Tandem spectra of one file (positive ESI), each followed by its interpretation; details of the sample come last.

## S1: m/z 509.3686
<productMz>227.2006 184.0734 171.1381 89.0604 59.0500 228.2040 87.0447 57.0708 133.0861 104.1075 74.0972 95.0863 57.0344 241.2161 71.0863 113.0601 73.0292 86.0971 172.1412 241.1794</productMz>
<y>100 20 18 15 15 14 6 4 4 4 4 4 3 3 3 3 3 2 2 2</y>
By mass alone: 89.0604 C4H9O2+, 87.0447 C4H7O2+, 59.0500 C3H7O+. Commonly read as 89.0604 (polyethylene glycol unit), though other structures fit. Eluted at 30.0 min.

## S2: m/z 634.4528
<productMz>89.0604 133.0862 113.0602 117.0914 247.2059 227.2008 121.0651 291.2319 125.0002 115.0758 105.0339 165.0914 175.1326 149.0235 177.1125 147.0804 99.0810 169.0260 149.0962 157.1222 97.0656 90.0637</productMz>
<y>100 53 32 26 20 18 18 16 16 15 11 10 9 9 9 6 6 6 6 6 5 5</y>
By mass alone: 121.0651 C8H9O+, 117.0914 C6H13O2+, 115.0758 C6H11O2+, 113.0602 C6H9O2+, 99.0810 C6H11O+, 97.0656 C6H9O+, 89.0604 C4H9O2+. Commonly read as 89.0604 (polyethylene glycol unit), though other structures fit. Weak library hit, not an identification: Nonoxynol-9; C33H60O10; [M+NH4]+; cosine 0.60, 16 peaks. Eluted at 30.0 min.

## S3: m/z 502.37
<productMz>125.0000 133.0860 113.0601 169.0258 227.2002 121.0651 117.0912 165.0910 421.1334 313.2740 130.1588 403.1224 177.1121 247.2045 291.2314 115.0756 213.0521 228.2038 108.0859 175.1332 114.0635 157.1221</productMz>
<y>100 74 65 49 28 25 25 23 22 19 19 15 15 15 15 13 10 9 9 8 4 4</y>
By mass alone: 169.0258 C6H5N2O4+, 121.0651 C8H9O+, 117.0912 C6H13O2+, 115.0756 C6H11O2+, 113.0601 C6H9O2+. Eluted at 30.0 min.

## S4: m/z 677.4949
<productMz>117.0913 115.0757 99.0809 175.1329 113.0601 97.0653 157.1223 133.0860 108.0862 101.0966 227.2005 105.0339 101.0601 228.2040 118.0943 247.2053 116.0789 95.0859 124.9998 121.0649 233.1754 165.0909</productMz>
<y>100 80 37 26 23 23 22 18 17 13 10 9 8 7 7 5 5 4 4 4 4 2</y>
By mass alone: 117.0913 C6H13O2+, 115.0757 C6H11O2+, 113.0601 C6H9O2+, 101.0966 C6H13O+, 101.0601 C5H9O2+, 99.0809 C6H11O+, 97.0653 C6H9O+. Eluted at 30.0 min.

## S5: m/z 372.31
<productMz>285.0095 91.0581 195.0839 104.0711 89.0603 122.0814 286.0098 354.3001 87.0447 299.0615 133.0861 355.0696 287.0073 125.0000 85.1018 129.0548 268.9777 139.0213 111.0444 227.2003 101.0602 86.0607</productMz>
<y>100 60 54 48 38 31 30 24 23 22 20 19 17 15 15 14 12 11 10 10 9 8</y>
By mass alone: 122.0814 C4H12NO3+, 111.0444 C6H7O2+, 104.0711 C4H10NO2+, 101.0602 C5H9O2+, 89.0603 C4H9O2+, 87.0447 C4H7O2+, 86.0607 C4H8NO+, 85.1018 C6H13+. Commonly read as 89.0603 (polyethylene glycol unit), though other structures fit. Eluted at 30.0 min.

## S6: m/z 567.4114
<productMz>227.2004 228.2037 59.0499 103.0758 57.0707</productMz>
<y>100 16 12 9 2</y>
By mass alone: 103.0758 C5H11O2+, 59.0499 C3H7O+. Eluted at 30.0 min.

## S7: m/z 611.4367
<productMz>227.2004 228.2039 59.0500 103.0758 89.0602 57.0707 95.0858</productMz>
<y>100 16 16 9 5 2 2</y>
By mass alone: 103.0758 C5H11O2+, 59.0500 C3H7O+. Eluted at 30.0 min.

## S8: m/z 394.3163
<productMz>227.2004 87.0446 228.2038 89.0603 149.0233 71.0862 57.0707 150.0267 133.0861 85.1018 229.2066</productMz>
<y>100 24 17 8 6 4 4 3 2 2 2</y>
By mass alone: 89.0603 C4H9O2+, 87.0446 C4H7O2+. Eluted at 30.0 min.

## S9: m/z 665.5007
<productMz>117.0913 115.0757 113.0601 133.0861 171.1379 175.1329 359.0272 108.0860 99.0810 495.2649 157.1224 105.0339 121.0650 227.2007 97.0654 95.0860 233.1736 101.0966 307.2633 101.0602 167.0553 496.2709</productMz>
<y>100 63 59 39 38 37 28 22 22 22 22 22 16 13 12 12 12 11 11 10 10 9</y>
By mass alone: 121.0650 C8H9O+, 117.0913 C6H13O2+, 115.0757 C6H11O2+, 113.0601 C6H9O2+, 101.0966 C6H13O+, 101.0602 C5H9O2+, 99.0810 C6H11O+, 97.0654 C6H9O+, 95.0860 C7H11+. Eluted at 30.0 min.

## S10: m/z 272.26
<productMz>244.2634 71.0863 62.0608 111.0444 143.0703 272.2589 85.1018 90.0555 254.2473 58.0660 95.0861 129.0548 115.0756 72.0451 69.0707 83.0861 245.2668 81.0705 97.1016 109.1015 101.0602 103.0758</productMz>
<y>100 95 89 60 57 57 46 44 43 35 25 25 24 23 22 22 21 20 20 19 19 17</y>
By mass alone: 115.0756 C6H11O2+, 103.0758 C5H11O2+, 101.0602 C5H9O2+, 97.1016 C7H13+, 90.0555 C3H8NO2+, 85.1018 C6H13+, 83.0861 C6H11+, 72.0451 C3H6NO+, 71.0863 C5H11+, 69.0707 C5H9+, 62.0608 C2H8NO+, 58.0660 C3H8N+. Eluted at 30.0 min.

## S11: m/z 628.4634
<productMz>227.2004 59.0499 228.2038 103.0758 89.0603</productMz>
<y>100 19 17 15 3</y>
By mass alone: 103.0758 C5H11O2+, 59.0499 C3H7O+. Eluted at 30.0 min.

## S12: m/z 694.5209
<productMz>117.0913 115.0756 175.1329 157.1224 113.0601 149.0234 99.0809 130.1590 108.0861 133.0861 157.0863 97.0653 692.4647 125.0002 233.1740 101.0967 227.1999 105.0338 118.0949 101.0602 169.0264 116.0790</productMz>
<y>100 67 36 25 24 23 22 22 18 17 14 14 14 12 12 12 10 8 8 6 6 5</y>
By mass alone: 117.0913 C6H13O2+, 115.0756 C6H11O2+, 113.0601 C6H9O2+, 101.0967 C6H13O+, 101.0602 C5H9O2+, 99.0809 C6H11O+, 97.0653 C6H9O+. Eluted at 30.0 min.

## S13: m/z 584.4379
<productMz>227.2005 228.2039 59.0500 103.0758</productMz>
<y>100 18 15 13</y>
By mass alone: 103.0758 C5H11O2+, 59.0500 C3H7O+. Eluted at 30.0 min.

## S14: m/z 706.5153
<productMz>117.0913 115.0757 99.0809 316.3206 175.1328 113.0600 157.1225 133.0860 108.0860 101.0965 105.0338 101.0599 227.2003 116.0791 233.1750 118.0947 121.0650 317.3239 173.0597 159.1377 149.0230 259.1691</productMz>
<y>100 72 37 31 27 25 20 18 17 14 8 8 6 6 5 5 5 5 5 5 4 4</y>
By mass alone: 121.0650 C8H9O+, 117.0913 C6H13O2+, 115.0757 C6H11O2+, 113.0600 C6H9O2+, 101.0965 C6H13O+, 101.0599 C5H9O2+, 99.0809 C6H11O+. Eluted at 30.0 min.

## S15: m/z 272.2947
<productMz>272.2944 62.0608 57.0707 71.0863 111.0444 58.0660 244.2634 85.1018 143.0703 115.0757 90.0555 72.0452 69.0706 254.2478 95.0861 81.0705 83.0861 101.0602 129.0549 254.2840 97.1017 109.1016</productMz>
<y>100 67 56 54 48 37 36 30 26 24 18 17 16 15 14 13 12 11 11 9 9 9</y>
By mass alone: 85.1018 C6H13+, 72.0452 C3H6NO+, 71.0863 C5H11+, 69.0706 C5H9+, 62.0608 C2H8NO+, 58.0660 C3H8N+, 57.0707 C4H9+. Eluted at 30.0 min.

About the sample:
Organism: Theonella swinhoei
Acquired on: Q Exactive
Preparation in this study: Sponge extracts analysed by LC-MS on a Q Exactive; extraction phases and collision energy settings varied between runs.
Study: Theonella swinhoei (white chemotype)
